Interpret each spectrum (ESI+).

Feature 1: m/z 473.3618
strong (>30%): 319.2998 [C22H39O+ (C8H10O3 lost)] 336.3260 348.3473
medium (5-30%): 81.0700 [C6H9+] 83.0857 [C6H11+] 95.0856 [C7H11+] 97.1012 [C7H13+] 109.1013 [C8H13+] 111.1169 [C8H15+] 121.1013 [C9H13+] 123.1169 [C9H15+] 133.1018 [C10H13+] 135.1167 [C10H15+] 137.1323 [C10H17+] 151.1483 [C11H19+] 170.1550 219.2105 [C16H27+] 301.2893 [C22H37+ (C8H12O4 lost)] 337.3108 [C22H41O2+ (C8H8O2 lost)] 354.3360 355.3195 [C22H43O3+ (C8H6O lost)] 382.3344 428.3382
weak (<5%): 81.0098 109.1080 125.1324 139.1133 163.1477 [C12H19+] 231.8027 235.8127 292.9085
What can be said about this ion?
Best ion formula, uncertain: C30H49O4+. Confidence 0.57. tR 10.9 min.

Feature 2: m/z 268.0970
strong (>30%): 268.0970 [precursor]
medium (5-30%): 90.9766 184.1120 [C13H14N+ (C3O3 lost)] 212.1073 [C14H14NO+ (C2O2 lost)]
weak (<5%): 83.0857 158.9650 171.9658 171.9801 179.9678 181.1956 240.1019 [C15H14NO2+ (CO lost)]
Annotation?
Best ion formula, uncertain: C16H14NO3+. Likely class: Coumarins and derivatives. Confidence 0.87. tR 10.8 min.
Ranked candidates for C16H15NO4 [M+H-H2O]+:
0.30 Coumarin 343, O=C(O)c1cc2cc3c4c(c2oc1=O)CCCN4CCC3
0.70 not listed

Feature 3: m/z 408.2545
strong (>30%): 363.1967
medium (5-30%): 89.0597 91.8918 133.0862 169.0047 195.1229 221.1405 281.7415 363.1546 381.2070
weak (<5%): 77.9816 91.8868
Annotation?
Neutral losses: C2H7N to 363.1967. Fragments with one fitting formula: 133.0862 C6H13O3+, 89.0597 C4H9O2+. tR 10.5 min.

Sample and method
Mass spectrometer: Q Exactive
Study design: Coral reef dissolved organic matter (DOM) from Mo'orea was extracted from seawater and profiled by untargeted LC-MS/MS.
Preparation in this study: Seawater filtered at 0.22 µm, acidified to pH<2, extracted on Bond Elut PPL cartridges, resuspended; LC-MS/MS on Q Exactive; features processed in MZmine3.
Method: Q Exactive LC-MS/MS, PPL extract
Run type: pooled QC
Data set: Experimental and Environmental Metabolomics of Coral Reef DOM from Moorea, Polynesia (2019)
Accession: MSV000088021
